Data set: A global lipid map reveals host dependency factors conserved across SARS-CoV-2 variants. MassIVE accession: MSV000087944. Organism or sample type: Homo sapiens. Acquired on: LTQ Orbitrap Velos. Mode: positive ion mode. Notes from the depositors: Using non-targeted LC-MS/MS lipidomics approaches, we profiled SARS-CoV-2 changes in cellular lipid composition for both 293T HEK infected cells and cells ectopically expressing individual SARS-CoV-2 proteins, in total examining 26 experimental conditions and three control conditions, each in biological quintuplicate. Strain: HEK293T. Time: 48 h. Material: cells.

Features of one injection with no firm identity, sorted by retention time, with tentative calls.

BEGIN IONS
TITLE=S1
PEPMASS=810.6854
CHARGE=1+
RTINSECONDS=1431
627.6827 8 C45H87+
630.6089 23
648.6910 3
669.6679 26
750.7004 28
751.6130 100 C45H83O8+
752.7120 3
767.7183 9
792.6727 100
793.5412 11
END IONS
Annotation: Tentatively the lipid HexCer 42:2;O2 (C48H91NO8, [M+H]+). (p = 0.51)

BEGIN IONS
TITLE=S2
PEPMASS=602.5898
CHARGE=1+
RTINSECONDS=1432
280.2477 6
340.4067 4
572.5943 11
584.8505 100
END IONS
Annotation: Likely inorganic or metal-containing ion. (p = 0.80)

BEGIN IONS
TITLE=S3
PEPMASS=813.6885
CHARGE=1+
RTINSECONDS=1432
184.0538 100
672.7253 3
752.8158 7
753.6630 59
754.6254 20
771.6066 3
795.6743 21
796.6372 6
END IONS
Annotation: C47H94N2O6P+; most likely C47H93N2O6P as [M+H]+. No structure assigned. Class: Sphingolipids. A better scan would help confirm this. (p = 0.79)

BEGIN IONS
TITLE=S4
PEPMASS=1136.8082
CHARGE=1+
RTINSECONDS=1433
632.6633 34
794.8048 5
822.6413 7
956.6944 5 C49H98NO16+
1054.7297 14 C54H104NO18+
1068.8212 4
1076.7665 4
1078.6187 6
1090.3574 3
1118.7744 100 C60H110O18+•
END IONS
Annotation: Best ion formula, uncertain: C60H114NO18+. A better scan would help confirm this. (p = 0.73).
Possible structures for C60H113NO18 [M+H]+ (probability): 0.22 CCCCCCCCCCCCCC=CC(O)C(COC1OC(CO)C(OC2OC(CO)C(OC3OC(CO)C(O)C(O)C3O)C(O)C2O)C(O)C1O)NC(=O)CCCCCCCCCCCCCCCCCCCCCCC; 0.08 CCCCCCCCCCCCCC=CC(O)C(COC1OC(CO)C(O)C(OC2OC(CO)C(O)C(O)C2O)C1OC1OC(CO)C(O)C(O)C1O)NC(=O)CCCCCCCCCCCCCCCCCCCCCCC; 0.04 CCCCCCCCCCCCCC=CC(O)C(COC1OC(COC2OC(CO)C(OC3OC(CO)C(O)C(O)C3O)C(O)C2O)C(O)C(O)C1O)NC(=O)CCCCCCCCCCCCCCCCCCCCCCC; 0.03 iGb3Cer d18:1/24:0, CCCCCCCCCCCCCC=CC(O)C(COC1OC(CO)C(OC2OC(CO)C(O)C(OC3OC(CO)C(O)C(O)C3O)C2O)C(O)C1O)NC(=O)CCCCCCCCCCCCCCCCCCCCCCC; 0.63 something else

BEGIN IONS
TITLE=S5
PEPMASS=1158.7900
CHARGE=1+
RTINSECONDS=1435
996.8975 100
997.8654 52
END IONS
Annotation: Best ion formula, uncertain: C60H113NNaO18+. This ion alone may not settle the call.

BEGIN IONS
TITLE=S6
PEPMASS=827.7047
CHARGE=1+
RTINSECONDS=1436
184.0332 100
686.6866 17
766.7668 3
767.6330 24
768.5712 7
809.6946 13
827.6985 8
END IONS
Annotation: Best ion formula, uncertain: C48H96N2O6P+. A better scan would help confirm this. Much of the strong signal is not assigned to this ion.

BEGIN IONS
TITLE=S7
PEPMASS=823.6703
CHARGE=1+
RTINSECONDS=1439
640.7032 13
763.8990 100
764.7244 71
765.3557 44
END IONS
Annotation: Ion formula C46H93N2NaO6P+; adduct and structure open. A better scan would help confirm this. Much of the strong signal is not assigned to this ion.

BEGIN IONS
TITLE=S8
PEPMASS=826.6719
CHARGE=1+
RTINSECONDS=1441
146.9827 21
184.0744 100 C5H15NO4P+
620.6100 9
621.6105 4
641.6060 6 C47H77+
642.6084 21
643.6112 6
766.5898 21 C45H83O7P+•
767.5905 10
END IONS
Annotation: C48H93NO7P+; most likely C48H92NO7P as [M+H]+. No structure assigned. (p = 0.89)

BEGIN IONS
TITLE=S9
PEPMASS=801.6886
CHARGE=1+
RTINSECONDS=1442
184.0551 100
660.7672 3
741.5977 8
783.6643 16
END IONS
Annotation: Best ion formula, uncertain: C46H94N2O6P+. A better scan would help confirm this. Much of the strong signal is not assigned to this ion.

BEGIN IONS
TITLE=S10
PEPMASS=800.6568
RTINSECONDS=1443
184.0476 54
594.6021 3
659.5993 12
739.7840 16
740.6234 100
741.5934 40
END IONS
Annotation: Best ion formula, uncertain: C46H91NO7P+. A better scan would help confirm this. Much of the strong signal is not assigned to this ion.

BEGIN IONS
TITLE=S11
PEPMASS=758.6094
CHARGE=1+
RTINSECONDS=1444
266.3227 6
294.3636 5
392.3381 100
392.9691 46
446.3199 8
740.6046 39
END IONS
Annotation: Best ion formula, uncertain: C43H85NO7P+.

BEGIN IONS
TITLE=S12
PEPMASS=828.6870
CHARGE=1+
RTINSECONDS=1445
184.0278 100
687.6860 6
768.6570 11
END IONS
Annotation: Best ion formula, uncertain: C48H95NO7P+. A better scan would help confirm this.

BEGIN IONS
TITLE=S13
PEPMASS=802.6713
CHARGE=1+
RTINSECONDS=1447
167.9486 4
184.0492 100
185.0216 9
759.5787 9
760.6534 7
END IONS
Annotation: Best ion formula, uncertain: C46H93NO7P+. A better scan would help confirm this.

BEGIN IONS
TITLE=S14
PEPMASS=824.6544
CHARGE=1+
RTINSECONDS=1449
146.9826 56 C2H5NaO4P+
184.0742 6
619.6056 43
640.6035 12 C41H79NNaO2+
641.5922 28 C43H77O3+
764.5931 6
765.5814 100 C43H83NaO7P+
824.6581 14 precursor
END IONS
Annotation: Best ion formula, uncertain: C46H92NNaO7P+. (p = 0.64)

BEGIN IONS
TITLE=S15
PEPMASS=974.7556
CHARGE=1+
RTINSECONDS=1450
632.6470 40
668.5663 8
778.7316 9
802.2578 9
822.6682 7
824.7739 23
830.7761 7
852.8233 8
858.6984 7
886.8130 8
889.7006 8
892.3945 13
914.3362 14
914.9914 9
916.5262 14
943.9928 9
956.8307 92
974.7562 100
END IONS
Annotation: Best ion formula, uncertain: C54H104NO13+.

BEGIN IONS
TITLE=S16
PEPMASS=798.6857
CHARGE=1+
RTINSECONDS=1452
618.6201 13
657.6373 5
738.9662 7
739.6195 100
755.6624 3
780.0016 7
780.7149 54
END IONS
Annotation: Best ion formula, uncertain: C47H92NO8+. A better scan would help confirm this. Much of the strong signal is not assigned to this ion.

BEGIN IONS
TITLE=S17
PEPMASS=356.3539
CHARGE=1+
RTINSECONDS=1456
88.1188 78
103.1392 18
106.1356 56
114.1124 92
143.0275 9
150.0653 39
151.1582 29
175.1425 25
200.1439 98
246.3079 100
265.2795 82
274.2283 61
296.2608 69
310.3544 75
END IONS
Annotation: Best ion formula, uncertain: C22H46NO2+. Much of the strong signal is not assigned to this ion.

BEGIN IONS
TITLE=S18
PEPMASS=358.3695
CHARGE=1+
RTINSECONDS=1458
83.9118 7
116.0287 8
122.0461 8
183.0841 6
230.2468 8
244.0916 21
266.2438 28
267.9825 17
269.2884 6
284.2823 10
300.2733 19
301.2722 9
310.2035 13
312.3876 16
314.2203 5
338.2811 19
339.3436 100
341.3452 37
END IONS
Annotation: Best ion formula, uncertain: C22H48NO2+. Much of the strong signal is not assigned to this ion.

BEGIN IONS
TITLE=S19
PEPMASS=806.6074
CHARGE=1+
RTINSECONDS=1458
95.0861 12 C7H11+
97.0654 8 C6H9O+
109.1019 10 C8H13+
120.9669 67
121.1018 9 C9H13+
135.1177 8 C10H15+
145.9987 16 C2H6NNaO3P+
164.0094 100 C2H8NNaO4P+
167.9809 8
184.0745 10
262.2548 8 C18H32N+
307.3015 39 C21H39O+
445.2712 9 C21H43NaO6P+
495.2877 35 C25H45NaO6P+
643.6064 26 C43H79O3+
665.5887 32
763.5658 91 C43H81NaO7P+
806.5966 30
END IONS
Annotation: Best ion formula, uncertain: C45H86NNaO7P+. (p = 0.65)

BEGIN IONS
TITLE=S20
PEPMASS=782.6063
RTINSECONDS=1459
120.9668 17
145.9987 7 C2H6NNaO3P+
146.9826 10 C2H5NaO4P+
164.0094 56 C2H8NNaO4P+
599.5049 8
618.5920 3
619.6055 46
641.5870 13 C41H78NaO3+
659.5963 4
723.4984 6
738.5536 16
739.5645 100 C41H81NaO7P+
782.6067 41 precursor
END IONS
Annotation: Tentatively the lipid PE O-38:1 (C43H86NO7P, [M+Na]+). (p = 0.89)

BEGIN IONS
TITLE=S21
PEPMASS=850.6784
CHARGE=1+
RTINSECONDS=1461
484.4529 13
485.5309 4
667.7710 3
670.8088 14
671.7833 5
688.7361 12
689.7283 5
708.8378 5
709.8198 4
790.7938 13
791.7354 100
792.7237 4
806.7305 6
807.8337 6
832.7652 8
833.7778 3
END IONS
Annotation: Best ion formula, uncertain: C48H93NNaO9+. This ion alone may not settle the call.

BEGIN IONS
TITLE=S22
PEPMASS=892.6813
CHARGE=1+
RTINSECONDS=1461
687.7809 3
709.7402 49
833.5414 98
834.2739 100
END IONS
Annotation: Ion formula C50H96NNaO8P+; adduct and structure open. A better scan would help confirm this. Much of the strong signal is not assigned to this ion.

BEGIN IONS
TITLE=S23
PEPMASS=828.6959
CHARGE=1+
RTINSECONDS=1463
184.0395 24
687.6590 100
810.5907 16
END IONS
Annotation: Best ion formula, uncertain: C48H94NO9+. A better scan would help confirm this.

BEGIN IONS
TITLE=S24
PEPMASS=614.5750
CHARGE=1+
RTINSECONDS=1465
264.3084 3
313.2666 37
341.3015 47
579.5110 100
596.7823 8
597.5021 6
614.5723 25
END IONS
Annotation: Best ion formula, uncertain: C37H76NO5+. A better scan would help confirm this. Much of the strong signal is not assigned to this ion.

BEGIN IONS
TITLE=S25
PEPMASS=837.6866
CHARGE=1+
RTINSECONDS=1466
146.9827 15 C2H5NaO4P+
654.6201 100
655.6232 10
778.6136 48 C44H86NNaO6P+
779.6157 5
837.6870 5 precursor
END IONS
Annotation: Probably SM 42:1;O2, C47H95N2O6P, as [M+Na]+. (p = 0.82)
